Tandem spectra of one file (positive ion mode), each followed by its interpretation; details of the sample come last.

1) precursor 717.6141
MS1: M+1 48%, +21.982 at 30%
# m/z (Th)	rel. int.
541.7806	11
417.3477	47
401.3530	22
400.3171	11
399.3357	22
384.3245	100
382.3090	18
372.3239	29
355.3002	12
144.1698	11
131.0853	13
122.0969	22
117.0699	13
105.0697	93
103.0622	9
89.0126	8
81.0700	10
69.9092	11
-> By mass alone: 131.0853 C10H11+, 122.0969 C8H12N+, 117.0699 C9H9+, 105.0697 C8H9+, 81.0700 C6H9+. Formula candidates: C44H81N2O5+ (85% of fragment height). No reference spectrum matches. Retention time: 8.2 min.

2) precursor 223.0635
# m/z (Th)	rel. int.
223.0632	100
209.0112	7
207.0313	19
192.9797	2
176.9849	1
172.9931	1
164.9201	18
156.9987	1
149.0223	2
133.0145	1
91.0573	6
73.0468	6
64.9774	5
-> Likely siloxane background ion. Retention time: 8.2 min.

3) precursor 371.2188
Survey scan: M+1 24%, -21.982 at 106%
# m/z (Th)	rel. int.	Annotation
371.2183	100	C21H32NaO4+ (precursor)
287.1242	6	C15H20NaO4+ (C6H12 lost)
273.1095	12	C14H18NaO4+ (C7H14 lost)
268.2637	8
235.9794	3
147.0639	3	C6H11O4+
129.0544	5	C6H9O3+
123.0416	4	C5H8NaO2+
111.0440	5	C6H7O2+
104.0437	3
101.0596	5	C5H9O2+
91.9974	6
91.0571	5
88.0050	3
-> Ion formula probably C21H32NaO4+. Retention time: 8.2 min.

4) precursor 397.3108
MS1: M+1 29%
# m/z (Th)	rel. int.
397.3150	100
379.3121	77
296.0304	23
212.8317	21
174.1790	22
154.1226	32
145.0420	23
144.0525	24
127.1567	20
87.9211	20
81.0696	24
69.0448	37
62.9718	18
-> By mass alone: 154.1226 C9H16NO+, 81.0696 C6H9+, 69.0448 C3H5N2+. No formula scored well. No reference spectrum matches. Retention time: 8.2 min.

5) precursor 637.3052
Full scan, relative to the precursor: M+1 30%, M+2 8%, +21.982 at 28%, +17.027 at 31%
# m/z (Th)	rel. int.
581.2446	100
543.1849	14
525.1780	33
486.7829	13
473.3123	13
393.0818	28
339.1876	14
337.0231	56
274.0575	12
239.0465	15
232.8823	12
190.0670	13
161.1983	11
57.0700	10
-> Ion formula probably C33H51O8P2+. A better scan would help confirm this. Retention time: 8.2 min.

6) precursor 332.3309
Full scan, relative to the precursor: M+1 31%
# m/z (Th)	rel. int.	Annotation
332.3301	100	C23H42N+ (precursor)
308.2139	5
240.2683	27	C16H34N+ (C7H8 lost)
240.1138	9
239.1124	4
172.0135	13
171.0136	21
156.0190	4
155.0191	4
153.0036	3
91.0541	35	C7H7+
73.1059	3
58.0652	15	C3H8N+
53.0337	3
-> Tentatively Benzyl-dimethyl-tetradecylammonium, CCCCCCCCCCCCCC[N+](C)(C)Cc1ccccc1 or a related isomer (C23H42N, [M]+). Class: Benzene and substituted derivatives. Retention time: 8.2 min.
Ranked candidates for C23H42N [M]+: Benzyl-dimethyl-tetradecylammonium, CCCCCCCCCCCCCC[N+](C)(C)Cc1ccccc1 0.62; not listed 0.38

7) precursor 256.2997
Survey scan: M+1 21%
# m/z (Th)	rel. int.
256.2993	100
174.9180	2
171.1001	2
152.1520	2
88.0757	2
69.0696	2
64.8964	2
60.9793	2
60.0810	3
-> Ion formula C17H38N+; adduct and structure open. Retention time: 8.2 min.

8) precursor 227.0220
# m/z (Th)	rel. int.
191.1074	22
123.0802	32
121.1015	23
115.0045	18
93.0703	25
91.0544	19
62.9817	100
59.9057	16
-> By mass alone: 91.0544 C7H7+. Often a marker: 91.0544 (benzyl or tropylium); isomers are possible. No formula scored well. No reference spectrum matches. The spectrum may be mixed. Retention time: 8.2 min.

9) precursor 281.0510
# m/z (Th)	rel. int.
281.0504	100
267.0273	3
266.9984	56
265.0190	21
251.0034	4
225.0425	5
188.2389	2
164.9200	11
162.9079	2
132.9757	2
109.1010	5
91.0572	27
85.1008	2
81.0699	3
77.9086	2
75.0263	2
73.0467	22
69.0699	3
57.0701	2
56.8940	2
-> Likely siloxane background ion. Retention time: 8.3 min.

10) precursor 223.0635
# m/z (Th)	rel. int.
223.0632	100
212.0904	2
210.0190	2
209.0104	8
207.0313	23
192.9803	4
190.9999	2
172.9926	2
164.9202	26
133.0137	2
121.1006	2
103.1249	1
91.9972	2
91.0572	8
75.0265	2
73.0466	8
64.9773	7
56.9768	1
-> Likely siloxane background ion. Retention time: 8.3 min.

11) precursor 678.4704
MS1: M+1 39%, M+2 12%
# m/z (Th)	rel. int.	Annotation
374.0104	3
351.1002	3
184.0732	100	C5H15NO4P+
86.0963	7	C5H12N+
-> Ion formula probably C35H69NO9P+. Class: Glycerophospholipids. Retention time: 8.3 min.

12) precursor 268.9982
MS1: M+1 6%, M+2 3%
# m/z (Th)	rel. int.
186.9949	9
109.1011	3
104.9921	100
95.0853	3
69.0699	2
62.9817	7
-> Reads as salt cluster ion (C6H9O6Na4+). Retention time: 8.3 min.

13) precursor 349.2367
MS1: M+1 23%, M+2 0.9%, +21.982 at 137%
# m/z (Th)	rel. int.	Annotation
149.0231	100	C8H5O3+
85.1010	12	C6H13+
57.0700	28	C4H9+
-> Tentatively 2-O-(8-methylnonyl) 1-O-propyl benzene-1,2-dicarboxylate, CCCOC(=O)c1ccccc1C(=O)OCCCCCCCC(C)C or a related isomer (C21H32O4, [M+H]+). Class: Benzene and substituted derivatives. Retention time: 8.4 min.

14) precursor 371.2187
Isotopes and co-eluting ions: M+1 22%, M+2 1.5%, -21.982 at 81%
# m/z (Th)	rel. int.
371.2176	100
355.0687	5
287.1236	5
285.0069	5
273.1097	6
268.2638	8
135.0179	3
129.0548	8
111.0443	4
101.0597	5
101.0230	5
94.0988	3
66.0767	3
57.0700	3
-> Ion formula probably C21H32NaO4+. Retention time: 8.4 min.

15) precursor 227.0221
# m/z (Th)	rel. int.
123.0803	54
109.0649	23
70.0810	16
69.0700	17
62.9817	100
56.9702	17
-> By mass alone: 69.0700 C5H9+. No formula scored well. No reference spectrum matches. The spectrum may be mixed. Retention time: 8.4 min.

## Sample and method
Organism: Homo sapiens
Instrument: Thermo Q Exactive Orbitrap
Treatment: 13C3 serine tracer
Strain: A549
Material: lung cancer cells
Genotype: wild type
Time: 24 hours
Method: reversed phase C18, positive mode
Project: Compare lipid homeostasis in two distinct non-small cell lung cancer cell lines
